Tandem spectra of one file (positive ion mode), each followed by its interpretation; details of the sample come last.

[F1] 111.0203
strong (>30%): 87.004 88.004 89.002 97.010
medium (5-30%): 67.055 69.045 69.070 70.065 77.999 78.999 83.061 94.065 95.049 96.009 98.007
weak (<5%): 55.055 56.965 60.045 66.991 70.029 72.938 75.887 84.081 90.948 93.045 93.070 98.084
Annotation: No formula scored well. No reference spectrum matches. Retention time: 350 s.

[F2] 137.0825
strong (>30%): 95.060 [C5H7N2+ (CH2N2 lost)] 96.055 [C4H6N3+ (C2H3N lost)] 111.055 137.082 [C6H9N4+ precursor]
medium (5-30%): 55.030 [C2H3N2+ (C4H6N2 lost)] 55.042 56.050 [C3H6N+ (C3H3N3 lost)] 67.055 68.050 [C4H6N+ (C2H3N3 lost)] 69.045 [C3H5N2+ (C3H4N2 lost)] 70.029 80.050 [C5H6N+ (CH3N3 lost)] 81.045 [C4H5N2+ (C2H4N2 lost)] 82.065 [C5H8N+ (CHN3 lost)] 83.060 [C4H7N2+ (C2H2N2 lost)] 94.065 96.068 97.040 97.076 [C5H9N2+ (CN2 lost)] 98.083 109.076 110.071 [C5H8N3+ (HCN lost)] 111.092 113.964 121.040 121.076 122.137 133.872
Annotation: The ion is C6H9N4+. Retention time: 403 s.

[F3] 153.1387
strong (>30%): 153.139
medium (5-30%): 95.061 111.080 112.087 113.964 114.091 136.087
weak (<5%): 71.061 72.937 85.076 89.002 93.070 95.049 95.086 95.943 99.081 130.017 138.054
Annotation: The ion is C9H17N2+. Another ion of the same compound would help confirm this. Retention time: 389 s.

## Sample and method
Run details: blank injection
